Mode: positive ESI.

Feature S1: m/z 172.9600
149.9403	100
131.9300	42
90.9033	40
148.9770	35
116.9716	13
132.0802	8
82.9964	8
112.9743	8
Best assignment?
Likely inorganic or metal-containing ion. Estimated probability 0.80. Retention 560 s.

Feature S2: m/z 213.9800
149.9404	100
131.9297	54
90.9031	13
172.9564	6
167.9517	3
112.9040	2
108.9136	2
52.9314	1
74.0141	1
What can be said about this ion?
Likely inorganic or metal-containing ion. Estimated probability 0.80. Retention 556 s.

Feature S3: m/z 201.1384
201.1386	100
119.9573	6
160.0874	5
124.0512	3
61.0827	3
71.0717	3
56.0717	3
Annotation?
Best ion formula, uncertain: C13H17N2+. Retention 548 s.

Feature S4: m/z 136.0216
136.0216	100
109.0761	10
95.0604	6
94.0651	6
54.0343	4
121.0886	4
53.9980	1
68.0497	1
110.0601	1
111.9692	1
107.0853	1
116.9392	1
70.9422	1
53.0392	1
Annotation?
Best ion formula, uncertain: C7H6NS+. A better scan would help confirm this. Retention 559 s.

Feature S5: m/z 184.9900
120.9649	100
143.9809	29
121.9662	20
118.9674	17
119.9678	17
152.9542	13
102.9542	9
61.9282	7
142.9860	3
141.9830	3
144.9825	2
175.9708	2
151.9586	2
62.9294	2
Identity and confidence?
Likely inorganic or metal-containing ion. Estimated probability 0.80. Retention 561 s.

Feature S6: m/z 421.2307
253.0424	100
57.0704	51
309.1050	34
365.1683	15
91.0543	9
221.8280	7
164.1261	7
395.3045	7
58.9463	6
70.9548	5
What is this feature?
Mass differences fit C4H8 to 365.1683. Tentative formulas, best first: C26H33N2OS+ (71% of fragment height). If right, neutral C26H32N2OS, [M+H]+. Assuming C26H33N2OS+: fragments: 365.1683 C22H25N2OS+, 309.1050 C18H17N2OS+, 253.0424 C14H9N2OS+, 91.0543 C7H7+, 57.0704 C4H9+. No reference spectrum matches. Retention 566 s.

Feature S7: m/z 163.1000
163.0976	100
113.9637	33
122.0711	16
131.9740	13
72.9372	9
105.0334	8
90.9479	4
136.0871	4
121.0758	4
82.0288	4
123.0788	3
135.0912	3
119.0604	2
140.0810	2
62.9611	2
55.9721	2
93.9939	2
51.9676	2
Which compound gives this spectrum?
No confident formula. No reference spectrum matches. Retention 557 s.

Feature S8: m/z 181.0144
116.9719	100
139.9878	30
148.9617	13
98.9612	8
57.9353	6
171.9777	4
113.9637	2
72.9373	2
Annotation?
Likely inorganic or metal-containing ion. Estimated probability 0.80. Retention 554 s.

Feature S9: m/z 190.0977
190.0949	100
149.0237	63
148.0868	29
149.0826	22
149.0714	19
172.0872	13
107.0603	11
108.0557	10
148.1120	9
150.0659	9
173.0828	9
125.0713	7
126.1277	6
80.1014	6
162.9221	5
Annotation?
Mass differences fit H2O to 172.0872, C2H2O to 148.0868. No confident formula. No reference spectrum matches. Retention 546 s.

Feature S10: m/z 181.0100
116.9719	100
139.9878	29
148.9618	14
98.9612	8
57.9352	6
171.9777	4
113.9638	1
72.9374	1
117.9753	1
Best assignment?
Likely inorganic or metal-containing ion. Estimated probability 0.80. Retention 564 s.

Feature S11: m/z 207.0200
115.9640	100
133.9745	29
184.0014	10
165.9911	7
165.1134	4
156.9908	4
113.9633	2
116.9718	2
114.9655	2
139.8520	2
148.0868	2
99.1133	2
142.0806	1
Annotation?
Likely inorganic or metal-containing ion. A better scan would help confirm this. Estimated probability 0.78. Retention 556 s.

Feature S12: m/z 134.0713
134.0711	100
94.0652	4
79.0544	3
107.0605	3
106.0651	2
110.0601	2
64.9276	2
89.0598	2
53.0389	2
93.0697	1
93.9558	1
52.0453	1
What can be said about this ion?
Ion C7H8N3+, likely [M+H]+ of C7H7N3; structure open. Retention 566 s.

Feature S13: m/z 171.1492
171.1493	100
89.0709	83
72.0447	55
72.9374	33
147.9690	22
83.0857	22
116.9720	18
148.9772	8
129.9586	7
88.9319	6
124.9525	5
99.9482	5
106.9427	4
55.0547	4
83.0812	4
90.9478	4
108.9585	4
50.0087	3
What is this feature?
Tentatively 3-Cyclohexyl-1,1-dimethylurea, CN(C)C(=O)NC1CCCCC1 (C9H18N2O, [M+H]+). Estimated probability 0.57. Retention 565 s.
Fragment ions: 171.1493: precursor; 89.0709: C3H9N2O+ (loss of C6H10); 83.0857: C6H11+ (loss of C3H8N2O); 72.0447: C3H6NO+ (loss of C6H13N); 55.0547: C4H7+ (loss of C5H12N2O)
Structure candidates for C9H18N2O [M+H]+, most likely first: 3-Cyclohexyl-1,1-dimethylurea, CN(C)C(=O)NC1CCCCC1: 57%; none of these: 43%

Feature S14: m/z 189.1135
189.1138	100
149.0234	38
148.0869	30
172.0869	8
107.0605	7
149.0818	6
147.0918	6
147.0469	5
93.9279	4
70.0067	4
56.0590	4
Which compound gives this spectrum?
Ion formula C10H13N4+; adduct and structure open. Estimated probability 0.92. Retention 555 s.
Fragment ions: 189.1138: precursor; 172.0869: C10H10N3+ (loss of NH3); 149.0818: C7H9N4+ (loss of C3H4); 148.0869: C8H10N3+ (loss of C2H3N); 147.0918: C9H11N2+ (loss of CH2N2); 107.0605: C6H7N2+ (loss of C4H6N2)

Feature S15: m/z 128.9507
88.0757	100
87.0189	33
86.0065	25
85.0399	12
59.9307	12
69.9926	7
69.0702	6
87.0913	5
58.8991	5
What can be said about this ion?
Likely inorganic or metal-containing ion. A better scan would help confirm this. Estimated probability 0.78. Retention 554 s.

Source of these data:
MS platform: Q Exactive
Study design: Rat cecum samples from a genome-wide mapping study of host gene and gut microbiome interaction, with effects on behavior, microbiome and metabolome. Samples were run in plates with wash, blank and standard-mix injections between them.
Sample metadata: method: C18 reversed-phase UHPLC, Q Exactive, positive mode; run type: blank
Data set: SEED - Rat Cecum
Accession: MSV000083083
